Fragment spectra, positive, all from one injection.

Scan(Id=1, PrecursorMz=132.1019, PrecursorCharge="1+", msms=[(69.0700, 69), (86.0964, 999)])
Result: [M+H]+ of C6H13NO2; a weak lead is Isoleucine, CCC(C)C(N)C(=O)O or something close to it. Class: Carboxylic acids and derivatives. tR 9.1 min. CE 40.
Candidates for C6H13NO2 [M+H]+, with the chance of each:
Isoleucine, CCC(C)C(N)C(=O)O: 32%
Leucine, CC(C)CC(N)C(=O)O: 9%
Norleucine, CCCCC(N)C(=O)O: 3%
something else: 56%
Assigned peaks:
69.0700 C5H9+ loss of CH5NO2
86.0964 C5H12N+ loss of CH2O2

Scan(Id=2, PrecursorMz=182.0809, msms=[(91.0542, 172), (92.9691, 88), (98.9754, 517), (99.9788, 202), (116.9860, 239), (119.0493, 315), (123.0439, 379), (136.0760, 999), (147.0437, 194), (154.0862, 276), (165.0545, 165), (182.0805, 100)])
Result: [M+H]+ of C9H11NO3; best candidate, uncertain: Tyrosine, NC(Cc1ccc(O)cc1)C(=O)O. Class: Carboxylic acids and derivatives. The spectrum may be mixed. tR 9.1 min. CE 40.
Candidates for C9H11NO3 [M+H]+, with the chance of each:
Tyrosine, NC(Cc1ccc(O)cc1)C(=O)O: 57%
something else: 43%
Assigned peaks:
91.0542 C7H7+ loss of C2H5NO3
119.0493 C8H7O+ loss of CH5NO2
123.0439 C7H7O2+ loss of C2H5NO
136.0760 C8H10NO+ loss of CH2O2
147.0437 C9H7O2+ loss of H2O + NH3
154.0862 C8H12NO2+ loss of CO
165.0545 C9H9O3+ loss of NH3
182.0805 C9H12NO3+ precursor

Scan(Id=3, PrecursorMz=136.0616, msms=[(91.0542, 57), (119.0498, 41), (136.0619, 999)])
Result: The ion is C5H6N5+. tR 9.0 min. CE 40.

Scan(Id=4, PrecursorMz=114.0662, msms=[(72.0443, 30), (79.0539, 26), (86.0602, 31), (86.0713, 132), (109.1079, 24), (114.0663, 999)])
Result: Likely formula C4H7N3O ([M+H]+, ion C4H8N3O+). tR 9.3 min. CE 40.
Candidates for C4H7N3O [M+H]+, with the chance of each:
Creatinine, Cn1cc(O)nc1N: 34%
something else: 66%
Assigned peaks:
72.0443 C3H6NO+ loss of CH2N2
86.0713 C3H8N3+ loss of CO
114.0663 C4H8N3O+ precursor

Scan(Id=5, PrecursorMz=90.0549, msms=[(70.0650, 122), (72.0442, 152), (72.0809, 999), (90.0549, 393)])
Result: The ion is C3H8NO2+. Some main peaks are unassigned, so the spectrum may be mixed. tR 9.3 min. CE 40.

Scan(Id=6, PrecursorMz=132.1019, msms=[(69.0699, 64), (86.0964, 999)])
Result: Likely formula C6H13NO2 ([M+H]+, ion C6H14NO2+). Class: Carboxylic acids and derivatives. tR 9.3 min. CE 40.
Candidates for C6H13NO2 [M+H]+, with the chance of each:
Leucine, CC(C)CC(N)C(=O)O: 36%
Norleucine, CCCCC(N)C(=O)O: 7%
Isoleucine, CCC(C)C(N)C(=O)O: 3%
something else: 54%
Assigned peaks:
69.0699 C5H9+ loss of CH5NO2
86.0964 C5H12N+ loss of CH2O2

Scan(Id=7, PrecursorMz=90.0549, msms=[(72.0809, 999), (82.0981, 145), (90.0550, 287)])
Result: Best ion formula, uncertain: C3H8NO2+. This scan alone may not settle the call. Some main peaks are unassigned, so the spectrum may be mixed. tR 9.5 min. CE 40.

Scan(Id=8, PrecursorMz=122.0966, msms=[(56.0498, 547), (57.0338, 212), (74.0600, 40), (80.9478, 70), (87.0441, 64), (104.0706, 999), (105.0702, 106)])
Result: The ion is C8H12N+. The spectrum may be mixed. tR 9.0 min. CE 40.

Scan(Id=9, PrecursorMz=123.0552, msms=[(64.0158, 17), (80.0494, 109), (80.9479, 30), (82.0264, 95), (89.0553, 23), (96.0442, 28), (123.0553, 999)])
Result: The ion is C6H7N2O+. tR 9.4 min. CE 40.

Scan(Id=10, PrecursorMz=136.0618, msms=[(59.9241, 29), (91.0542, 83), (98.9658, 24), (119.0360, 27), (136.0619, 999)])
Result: Best ion formula, uncertain: C5H6N5+. Possibly formed in the source. tR 9.2 min. CE 40.

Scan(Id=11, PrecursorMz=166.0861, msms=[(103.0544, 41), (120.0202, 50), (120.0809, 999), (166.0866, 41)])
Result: Likely Phenylalanine, NC(Cc1ccccc1)C(=O)O (C9H11NO2, [M+H]+). Class: Carboxylic acids and derivatives. tR 9.2 min. CE 40.
Candidates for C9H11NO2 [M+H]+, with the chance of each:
Phenylalanine, NC(Cc1ccccc1)C(=O)O: 78%
something else: 22%
Assigned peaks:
103.0544 C8H7+ loss of CH5NO2
120.0809 C8H10N+ phenylalanine immonium
166.0866 C9H12NO2+ precursor

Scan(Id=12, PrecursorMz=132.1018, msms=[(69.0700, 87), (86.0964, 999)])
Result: [M+H]+ of C6H13NO2; a weak lead is Isoleucine, CCC(C)C(N)C(=O)O or something close to it. Class: Carboxylic acids and derivatives. tR 9.4 min. CE 40.
Candidates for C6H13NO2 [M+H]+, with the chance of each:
Isoleucine, CCC(C)C(N)C(=O)O: 32%
Leucine, CC(C)CC(N)C(=O)O: 9%
Norleucine, CCCCC(N)C(=O)O: 3%
something else: 56%
Assigned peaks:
69.0700 C5H9+ loss of CH5NO2
86.0964 C5H12N+ loss of CH2O2

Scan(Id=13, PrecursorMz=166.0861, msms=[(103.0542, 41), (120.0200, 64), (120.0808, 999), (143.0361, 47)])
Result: Likely Phenylalanine, NC(Cc1ccccc1)C(=O)O (C9H11NO2, [M+H]+). Class: Carboxylic acids and derivatives. The spectrum may be mixed. tR 9.0 min. CE 40.
Candidates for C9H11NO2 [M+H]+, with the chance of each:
Phenylalanine, NC(Cc1ccccc1)C(=O)O: 77%
something else: 23%
Assigned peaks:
103.0542 C8H7+ loss of CH5NO2
120.0808 C8H10N+ phenylalanine immonium

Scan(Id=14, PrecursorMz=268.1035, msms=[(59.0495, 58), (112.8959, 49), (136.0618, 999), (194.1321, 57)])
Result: The ion is C10H14N5O4+. This scan alone may not settle the call. tR 9.0 min. CE 40.
Candidates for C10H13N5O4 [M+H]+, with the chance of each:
Adenosine, Nc1ncnc2c1ncn2C1OC(CO)C(O)C1O: 27%
2-(hydroxymethyl)-5-(2-imino-1H-purin-9-yl)oxolane-3,4-diol, N=c1nc2c(c[nH]1)ncn2C1OC(CO)C(O)C1O: 5%
something else: 68%
Assigned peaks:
59.0495 C3H7O+
136.0618 C5H6N5+

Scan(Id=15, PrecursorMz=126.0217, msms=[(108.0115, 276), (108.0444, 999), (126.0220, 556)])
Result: Best ion formula, uncertain: C2H8NO3S+. This scan alone may not settle the call. tR 9.3 min. CE 40.

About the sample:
Organism: Mus musculus
MS platform: Thermo Q Exactive Plus Orbitrap
Genotype: ApoE knockout
Material: bone marrow-derived macrophages
Treatment: untreated
Sample metadata: chromatography: HILIC; XBridge Amide (100 x 4.6mm, 3.5um)
Study: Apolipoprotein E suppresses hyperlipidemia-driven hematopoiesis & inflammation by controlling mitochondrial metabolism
